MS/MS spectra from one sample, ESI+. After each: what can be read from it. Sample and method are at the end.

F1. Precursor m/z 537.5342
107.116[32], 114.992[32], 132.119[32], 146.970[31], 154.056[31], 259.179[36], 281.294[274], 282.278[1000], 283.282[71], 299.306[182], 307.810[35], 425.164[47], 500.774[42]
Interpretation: [M+H]+ of C34H68N2O2; a weak lead is N-[2-(hexadecanoylamino)ethyl]hexadecanamide, CCCCCCCCCCCCCCCC(=O)NCCNC(=O)CCCCCCCCCCCCCCC or something close to it. This scan alone may not settle the call. Elutes at 2.6 min.
Structure candidates for C34H68N2O2 [M+H]+, most likely first: N-[2-(hexadecanoylamino)ethyl]hexadecanamide, CCCCCCCCCCCCCCCC(=O)NCCNC(=O)CCCCCCCCCCCCCCC: 0.53; none of these: 0.47
Peak assignments: 282.278: C18H36NO+; 299.306: C18H39N2O+

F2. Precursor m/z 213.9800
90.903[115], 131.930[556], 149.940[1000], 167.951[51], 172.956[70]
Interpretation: Reads as inorganic or metal-containing ion. Elutes at 2.6 min.

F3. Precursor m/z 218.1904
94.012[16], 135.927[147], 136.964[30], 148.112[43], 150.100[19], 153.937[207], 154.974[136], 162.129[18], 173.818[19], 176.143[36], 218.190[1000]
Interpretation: Ion formula probably C15H24N+. This scan alone may not settle the call. Elutes at 2.7 min.

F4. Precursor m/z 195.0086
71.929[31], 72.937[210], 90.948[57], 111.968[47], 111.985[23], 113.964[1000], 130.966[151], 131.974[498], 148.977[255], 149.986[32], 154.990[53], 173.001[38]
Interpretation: Reads as inorganic or metal-containing ion. Elutes at 2.7 min.

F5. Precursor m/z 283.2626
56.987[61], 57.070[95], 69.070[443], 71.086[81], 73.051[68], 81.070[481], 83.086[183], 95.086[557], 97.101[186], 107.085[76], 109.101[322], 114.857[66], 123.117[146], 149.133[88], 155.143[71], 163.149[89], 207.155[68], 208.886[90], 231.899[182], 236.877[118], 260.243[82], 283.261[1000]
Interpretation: Tentative formulas, best first: C18H35O2+ 0.81. The first would be C18H34O2 as [M+H]+. Under C18H35O2+: assigned ions: 155.143 C10H19O+, 149.133 C11H17+, 123.117 C9H15+, 109.101 C8H13+, 107.085 C8H11+, 97.101 C7H13+, 95.086 C7H11+, 83.086 C6H11+, 81.070 C6H9+, 71.086 C5H11+, 69.070 C5H9+, 57.070 C4H9+. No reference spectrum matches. Elutes at 2.7 min.

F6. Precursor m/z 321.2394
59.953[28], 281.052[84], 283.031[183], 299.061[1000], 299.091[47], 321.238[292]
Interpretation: Reads as siloxane background ion. Elutes at 2.7 min.

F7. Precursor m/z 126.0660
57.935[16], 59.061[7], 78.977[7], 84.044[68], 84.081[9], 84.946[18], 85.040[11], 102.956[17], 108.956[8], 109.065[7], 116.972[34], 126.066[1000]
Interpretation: Ion C5H8N3O+, likely [M+H]+ of C5H7N3O; structure open. Elutes at 2.7 min.

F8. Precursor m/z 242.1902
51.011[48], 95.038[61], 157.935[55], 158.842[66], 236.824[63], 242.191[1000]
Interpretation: Ion formula probably C17H24N+. Elutes at 2.7 min.

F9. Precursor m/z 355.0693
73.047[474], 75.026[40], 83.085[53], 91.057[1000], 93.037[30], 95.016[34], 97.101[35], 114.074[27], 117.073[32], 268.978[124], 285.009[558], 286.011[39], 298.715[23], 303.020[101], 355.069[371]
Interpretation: Reads as siloxane background ion. Elutes at 2.8 min.

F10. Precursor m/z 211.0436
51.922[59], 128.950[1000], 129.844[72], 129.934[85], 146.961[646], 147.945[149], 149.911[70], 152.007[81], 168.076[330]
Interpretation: Reads as inorganic or metal-containing ion. Elutes at 2.8 min.

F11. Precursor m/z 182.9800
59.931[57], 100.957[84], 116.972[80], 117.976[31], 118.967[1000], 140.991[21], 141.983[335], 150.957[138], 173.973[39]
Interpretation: Reads as inorganic or metal-containing ion. Elutes at 2.9 min.

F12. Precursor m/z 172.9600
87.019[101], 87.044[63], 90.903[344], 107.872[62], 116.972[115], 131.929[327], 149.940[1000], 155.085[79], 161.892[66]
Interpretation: Reads as inorganic or metal-containing ion. Elutes at 2.9 min.

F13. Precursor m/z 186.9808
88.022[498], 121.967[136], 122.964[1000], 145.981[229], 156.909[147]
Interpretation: Reads as inorganic or metal-containing ion. Elutes at 3.0 min.

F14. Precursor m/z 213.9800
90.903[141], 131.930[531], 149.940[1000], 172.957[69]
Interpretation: Reads as inorganic or metal-containing ion. Elutes at 3.0 min.

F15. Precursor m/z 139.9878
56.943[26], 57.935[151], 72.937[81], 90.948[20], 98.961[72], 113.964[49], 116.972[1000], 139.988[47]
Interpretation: Reads as inorganic or metal-containing ion. Elutes at 3.0 min.

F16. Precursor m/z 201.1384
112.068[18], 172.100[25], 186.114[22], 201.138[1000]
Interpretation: Ion C13H17N2+, likely [M+H]+ of C13H16N2; structure open. Elutes at 3.0 min.

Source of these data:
MS platform: Q Exactive
Run type: blank
Method: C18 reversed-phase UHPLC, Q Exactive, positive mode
Study: SEED - Rat Cecum
Repository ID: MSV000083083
